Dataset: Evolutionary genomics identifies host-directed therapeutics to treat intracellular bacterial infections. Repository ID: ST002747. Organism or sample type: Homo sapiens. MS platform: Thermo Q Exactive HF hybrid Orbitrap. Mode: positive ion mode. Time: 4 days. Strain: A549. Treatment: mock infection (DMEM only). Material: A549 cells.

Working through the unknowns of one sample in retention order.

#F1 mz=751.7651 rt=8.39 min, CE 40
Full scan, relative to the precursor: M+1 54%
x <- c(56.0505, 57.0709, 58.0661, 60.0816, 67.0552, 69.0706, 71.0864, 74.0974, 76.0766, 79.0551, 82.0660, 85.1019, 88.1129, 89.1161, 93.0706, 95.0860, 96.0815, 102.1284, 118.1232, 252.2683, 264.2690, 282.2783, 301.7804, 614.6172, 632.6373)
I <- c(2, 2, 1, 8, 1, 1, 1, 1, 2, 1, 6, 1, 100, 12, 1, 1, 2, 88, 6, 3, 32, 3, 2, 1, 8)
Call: Fragments with one fitting formula: 118.1232 C6H16NO+, 102.1284 C6H16N+, 88.1129 C5H14N+, 82.0660 C5H8N+, 60.0816 C3H10N+.

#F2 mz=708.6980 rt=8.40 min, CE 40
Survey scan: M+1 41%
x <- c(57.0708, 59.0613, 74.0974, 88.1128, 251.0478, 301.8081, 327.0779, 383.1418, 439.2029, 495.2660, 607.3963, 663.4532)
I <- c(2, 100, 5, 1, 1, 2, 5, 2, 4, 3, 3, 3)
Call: Fragments with one fitting formula: 74.0974 C4H12N+, 59.0613 C2H7N2+. Tentative formulas, best first: C44H90N3O3+ (66% of fragment height).

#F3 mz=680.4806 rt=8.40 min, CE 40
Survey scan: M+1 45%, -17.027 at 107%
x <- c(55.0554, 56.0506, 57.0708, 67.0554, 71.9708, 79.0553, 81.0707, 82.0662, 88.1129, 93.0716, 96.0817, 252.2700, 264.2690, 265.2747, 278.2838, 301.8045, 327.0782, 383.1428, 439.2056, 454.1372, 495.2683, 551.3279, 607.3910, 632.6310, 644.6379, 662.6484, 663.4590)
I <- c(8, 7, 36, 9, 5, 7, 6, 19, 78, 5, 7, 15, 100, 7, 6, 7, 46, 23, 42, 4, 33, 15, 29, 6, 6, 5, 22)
assignment <- c("C4H7+", NA, "C4H9+", "C5H7+", NA, "C6H7+", "C6H9+", NA, NA, NA, NA, "C17H34N+", NA, NA, NA, NA, NA, "C22H24O4P+", "C26H32O4P+", NA, "C30H40O4P+", NA, NA, NA, NA, NA, "C42H64O4P+")
Call: Best ion formula, uncertain: C42H67NO4P+. Estimated probability 0.52.

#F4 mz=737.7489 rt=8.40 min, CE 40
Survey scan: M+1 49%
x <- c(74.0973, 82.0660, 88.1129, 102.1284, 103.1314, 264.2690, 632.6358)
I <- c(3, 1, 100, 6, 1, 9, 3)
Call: Tentative formulas, best first: C47H97N2O3+ (72% of fragment height). Top candidate: [M+H]+ of C47H96N2O3. If C47H97N2O3+: assigned ions: 102.1284 C6H16N+, 88.1129 C5H14N+.

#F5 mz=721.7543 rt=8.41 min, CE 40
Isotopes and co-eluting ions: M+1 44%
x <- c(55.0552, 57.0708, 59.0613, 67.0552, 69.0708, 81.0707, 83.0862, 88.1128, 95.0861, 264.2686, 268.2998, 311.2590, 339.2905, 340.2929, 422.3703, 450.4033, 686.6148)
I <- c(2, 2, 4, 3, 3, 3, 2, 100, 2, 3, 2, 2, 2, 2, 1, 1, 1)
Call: Tentative formulas, best first: C47H97N2O2+ (63% of fragment height). If C47H97N2O2+: peaks explained: 88.1128 C5H14N+, 59.0613 C2H7N2+.

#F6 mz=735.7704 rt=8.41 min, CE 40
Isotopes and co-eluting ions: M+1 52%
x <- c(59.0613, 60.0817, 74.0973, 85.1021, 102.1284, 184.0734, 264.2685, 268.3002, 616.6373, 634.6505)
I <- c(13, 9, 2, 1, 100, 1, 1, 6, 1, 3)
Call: Tentative formulas, best first: C48H99N2O2+ (72% of fragment height). If C48H99N2O2+: main product ions: 102.1284 C6H16N+, 60.0817 C3H10N+, 59.0613 C2H7N2+.

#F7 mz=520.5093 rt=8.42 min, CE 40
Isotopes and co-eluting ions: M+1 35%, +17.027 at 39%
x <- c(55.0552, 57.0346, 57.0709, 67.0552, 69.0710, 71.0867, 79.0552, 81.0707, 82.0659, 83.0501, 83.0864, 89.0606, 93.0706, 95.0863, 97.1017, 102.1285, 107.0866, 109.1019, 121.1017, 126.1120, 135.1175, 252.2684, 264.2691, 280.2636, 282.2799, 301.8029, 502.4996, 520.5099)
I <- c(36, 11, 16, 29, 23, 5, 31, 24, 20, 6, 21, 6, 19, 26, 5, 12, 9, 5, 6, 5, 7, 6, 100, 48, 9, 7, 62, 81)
assignment <- c("C4H7+", "C3H5O+", "C4H9+", "C5H7+", "C5H9+", "C5H11+", "C6H7+", "C6H9+", "C5H8N+", "C5H7O+", "C6H11+", NA, "C7H9+", "C7H11+", "C7H13+", "C6H16N+", "C8H11+", "C8H13+", "C9H13+", NA, "C10H15+", NA, NA, NA, NA, NA, NA, "C34H66NO2+ precursor")
Call: Ion formula C34H66NO2+; adduct and structure open. Estimated probability 0.99.

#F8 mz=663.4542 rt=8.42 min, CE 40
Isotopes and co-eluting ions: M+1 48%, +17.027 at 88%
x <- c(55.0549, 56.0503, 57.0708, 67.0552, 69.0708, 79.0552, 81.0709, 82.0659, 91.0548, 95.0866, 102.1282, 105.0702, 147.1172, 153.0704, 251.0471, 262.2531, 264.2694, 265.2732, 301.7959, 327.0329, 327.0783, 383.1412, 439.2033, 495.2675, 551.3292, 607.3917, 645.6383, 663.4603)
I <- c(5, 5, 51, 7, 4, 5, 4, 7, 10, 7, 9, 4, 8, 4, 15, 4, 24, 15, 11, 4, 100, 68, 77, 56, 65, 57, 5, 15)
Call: Best ion formula, uncertain: C42H64O4P+. This spectrum alone may not be enough to confirm it.

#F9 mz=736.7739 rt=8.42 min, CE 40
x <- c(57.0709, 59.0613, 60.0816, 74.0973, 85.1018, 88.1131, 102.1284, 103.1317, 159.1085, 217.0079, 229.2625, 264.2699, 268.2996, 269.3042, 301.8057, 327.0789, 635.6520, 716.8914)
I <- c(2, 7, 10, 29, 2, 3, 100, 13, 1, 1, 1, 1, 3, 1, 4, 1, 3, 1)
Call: Fragments with one fitting formula: 102.1284 C6H16N+, 74.0973 C4H12N+, 60.0816 C3H10N+, 59.0613 C2H7N2+. Tentative formulas, best first: C49H102NS+ (57% of fragment height).

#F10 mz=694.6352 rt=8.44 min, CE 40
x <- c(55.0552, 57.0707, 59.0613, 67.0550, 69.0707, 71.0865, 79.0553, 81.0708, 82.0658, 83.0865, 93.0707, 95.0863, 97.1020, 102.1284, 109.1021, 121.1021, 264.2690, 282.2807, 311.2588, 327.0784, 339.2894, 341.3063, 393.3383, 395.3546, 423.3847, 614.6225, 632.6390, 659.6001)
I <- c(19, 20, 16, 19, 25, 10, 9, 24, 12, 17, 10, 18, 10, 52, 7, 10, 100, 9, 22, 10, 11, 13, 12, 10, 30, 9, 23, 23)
assignment <- c("C4H7+", "C4H9+", NA, "C5H7+", "C5H9+", "C5H11+", "C6H7+", "C6H9+", NA, "C6H11+", "C7H9+", "C7H11+", "C7H13+", NA, "C8H13+", "C9H13+", NA, "C18H36NO+", NA, NA, NA, "C21H41O3+", "C25H45O3+", "C25H47O3+", "C27H51O3+", NA, "C42H82NO2+", "C43H79O4+")
Call: Ion formula C43H84NO5+; adduct and structure open. Class: Glycerolipids. Estimated probability 0.99. The spectrum may be mixed.

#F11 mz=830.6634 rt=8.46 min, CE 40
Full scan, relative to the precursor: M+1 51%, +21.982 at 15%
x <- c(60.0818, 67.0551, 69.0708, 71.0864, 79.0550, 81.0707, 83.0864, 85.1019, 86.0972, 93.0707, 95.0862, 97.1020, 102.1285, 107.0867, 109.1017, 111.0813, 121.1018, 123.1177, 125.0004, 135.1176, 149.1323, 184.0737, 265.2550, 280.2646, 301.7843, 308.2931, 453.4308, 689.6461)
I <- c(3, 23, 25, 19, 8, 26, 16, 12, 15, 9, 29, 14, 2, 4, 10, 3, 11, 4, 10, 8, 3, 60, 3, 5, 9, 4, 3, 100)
assignment <- c(NA, "C5H7+", "C5H9+", "C5H11+", "C6H7+", "C6H9+", "C6H11+", "C6H13+", "C5H12N+", "C7H9+", "C7H11+", "C7H13+", NA, "C8H11+", "C8H13+", NA, "C9H13+", "C9H15+", "C2H6O4P+", "C10H15+", NA, "C5H15NO4P+", NA, "C18H34NO+", NA, NA, NA, NA)
Call: Ion formula C47H93NO8P+; adduct and structure open. Class: Glycerophospholipids. Estimated probability 0.99.

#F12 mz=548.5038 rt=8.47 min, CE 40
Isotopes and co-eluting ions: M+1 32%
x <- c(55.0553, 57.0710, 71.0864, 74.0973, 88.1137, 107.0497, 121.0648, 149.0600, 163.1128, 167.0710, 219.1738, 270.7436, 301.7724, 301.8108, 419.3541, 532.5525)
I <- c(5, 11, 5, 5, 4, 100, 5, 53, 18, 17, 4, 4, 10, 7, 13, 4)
assignment <- c("C4H7+", "C4H9+", "C5H11+", NA, NA, "C7H7O+", "C8H9O+", "C9H9O2+", "C11H15O+", "C9H11O3+", NA, NA, NA, NA, "C27H47O3+", NA)
Call: [M+NH4]+ of C35H62O3; probably Irganox 1076, CCCCCCCCCCCCCCCCCCOC(=O)CCc1cc(C(C)(C)C)c(O)c(C(C)(C)C)c1 or a near isomer. Class: Fatty Acyls. Estimated probability 0.77.
Candidates for C35H62O3 [M+NH4]+, with the chance of each: Irganox 1076, CCCCCCCCCCCCCCCCCCOC(=O)CCc1cc(C(C)(C)C)c(O)c(C(C)(C)C)c1 (77%); other (23%)

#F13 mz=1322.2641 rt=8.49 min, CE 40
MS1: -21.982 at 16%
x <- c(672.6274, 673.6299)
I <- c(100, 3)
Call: Best ion formula, uncertain: C84H166N2NaO6+. This scan alone may not settle the call. Some main peaks are unassigned, so the spectrum may be mixed.

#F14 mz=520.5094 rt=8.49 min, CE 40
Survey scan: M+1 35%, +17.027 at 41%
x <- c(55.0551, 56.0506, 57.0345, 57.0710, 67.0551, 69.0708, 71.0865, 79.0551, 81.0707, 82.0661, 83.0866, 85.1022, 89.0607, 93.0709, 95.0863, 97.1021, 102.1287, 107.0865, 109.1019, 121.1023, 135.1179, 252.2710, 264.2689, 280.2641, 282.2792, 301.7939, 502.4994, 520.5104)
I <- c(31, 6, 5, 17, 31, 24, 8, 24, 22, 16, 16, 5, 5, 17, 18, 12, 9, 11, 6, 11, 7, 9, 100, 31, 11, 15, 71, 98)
assignment <- c("C4H7+", "C3H6N+", "C3H5O+", "C4H9+", "C5H7+", "C5H9+", "C5H11+", "C6H7+", "C6H9+", "C5H8N+", "C6H11+", "C6H13+", NA, "C7H9+", "C7H11+", "C7H13+", "C6H16N+", "C8H11+", "C8H13+", "C9H13+", "C10H15+", "C17H34N+", NA, NA, NA, NA, NA, "C34H66NO2+ precursor")
Call: Ion formula C34H66NO2+; adduct and structure open. Estimated probability 0.99.

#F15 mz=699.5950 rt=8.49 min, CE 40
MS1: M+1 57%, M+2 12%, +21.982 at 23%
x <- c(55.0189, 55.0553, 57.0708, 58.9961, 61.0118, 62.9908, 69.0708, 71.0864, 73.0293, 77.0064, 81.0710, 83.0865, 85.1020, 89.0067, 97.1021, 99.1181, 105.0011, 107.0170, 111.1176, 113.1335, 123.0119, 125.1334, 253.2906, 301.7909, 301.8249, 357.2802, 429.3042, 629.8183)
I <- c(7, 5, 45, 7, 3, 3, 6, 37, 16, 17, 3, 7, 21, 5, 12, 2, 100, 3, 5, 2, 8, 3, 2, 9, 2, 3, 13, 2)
assignment <- c("C3H3O+", "C4H7+", "C4H9+", "C2H3S+", NA, NA, "C5H9+", "C5H11+", "C3H5O2+", "C2H5OS+", NA, "C6H11+", "C6H13+", "C3H5OS+", "C7H13+", NA, "C3H5O2S+", NA, "C8H15+", NA, "C3H7O3S+", NA, NA, NA, NA, NA, NA, NA)
Call: Likely formula C42H82O5S ([M+H]+, ion C42H83O5S+). Class: Carboxylic acids and derivatives. Estimated probability 0.87.
Candidates for C42H82O5S [M+H]+, with the chance of each: octadecyl 3-(3-octadecoxy-3-oxopropyl)sulfinylpropanoate, CCCCCCCCCCCCCCCCCCOC(=O)CCS(=O)CCC(=O)OCCCCCCCCCCCCCCCCCC (30%); CC(C)CCCCCCCCCCCCCCCOC(=O)CC[S+]([O-])CCC(=O)OCCCCCCCCCCCCCCCC(C)C (in silico) (3%); other (67%)

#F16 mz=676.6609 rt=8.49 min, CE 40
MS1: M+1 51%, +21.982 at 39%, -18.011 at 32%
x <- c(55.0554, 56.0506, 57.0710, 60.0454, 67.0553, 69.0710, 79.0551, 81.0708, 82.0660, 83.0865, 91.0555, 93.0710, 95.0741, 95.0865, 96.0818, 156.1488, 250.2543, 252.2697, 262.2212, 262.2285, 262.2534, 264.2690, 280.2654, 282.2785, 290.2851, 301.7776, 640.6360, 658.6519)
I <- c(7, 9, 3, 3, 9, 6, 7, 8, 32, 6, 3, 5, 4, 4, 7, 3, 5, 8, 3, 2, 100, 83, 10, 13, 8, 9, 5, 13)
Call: Ion formula C44H86NO3+; adduct and structure open.

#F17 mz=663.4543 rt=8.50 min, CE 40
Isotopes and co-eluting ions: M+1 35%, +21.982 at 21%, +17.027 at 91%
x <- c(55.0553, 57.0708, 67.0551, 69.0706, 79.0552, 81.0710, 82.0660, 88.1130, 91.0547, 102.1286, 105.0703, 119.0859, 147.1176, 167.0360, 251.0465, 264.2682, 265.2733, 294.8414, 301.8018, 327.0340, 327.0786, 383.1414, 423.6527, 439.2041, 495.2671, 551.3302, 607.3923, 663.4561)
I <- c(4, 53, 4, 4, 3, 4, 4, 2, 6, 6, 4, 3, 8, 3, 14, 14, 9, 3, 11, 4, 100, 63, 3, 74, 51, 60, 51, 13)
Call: Fragments with one fitting formula: 147.1176 C11H15+, 102.1286 C6H16N+, 91.0547 C7H7+, 57.0708 C4H9+.

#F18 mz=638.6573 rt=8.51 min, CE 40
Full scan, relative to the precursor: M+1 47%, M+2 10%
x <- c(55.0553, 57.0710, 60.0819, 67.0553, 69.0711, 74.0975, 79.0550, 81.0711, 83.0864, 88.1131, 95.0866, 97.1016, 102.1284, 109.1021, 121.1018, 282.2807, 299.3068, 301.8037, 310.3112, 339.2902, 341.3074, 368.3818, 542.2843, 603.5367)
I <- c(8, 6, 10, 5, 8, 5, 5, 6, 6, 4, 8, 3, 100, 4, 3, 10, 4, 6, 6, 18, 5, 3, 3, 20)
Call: Fragments with one fitting formula: 102.1284 C6H16N+, 95.0866 C7H11+, 83.0864 C6H11+. Tentative formulas, best first: C40H84N3O2+ (55% of fragment height).

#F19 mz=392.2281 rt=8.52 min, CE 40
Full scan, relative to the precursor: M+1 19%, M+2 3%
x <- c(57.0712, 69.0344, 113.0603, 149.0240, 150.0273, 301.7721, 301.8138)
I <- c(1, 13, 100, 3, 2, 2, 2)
assignment <- c(NA, "C4H5O+", "C6H9O2+", NA, NA, NA, NA)
Call: Tentatively C=C(C)C(=O)OCCOCCOCCOCCOCCOC(=O)C(=C)C (C18H30O8, [M+NH4]+). Estimated probability 0.67.
Candidates for C18H30O8 [M+NH4]+, with the chance of each: C=C(C)C(=O)OCCOCCOCCOCCOCCOC(=O)C(=C)C (67%); other (33%)
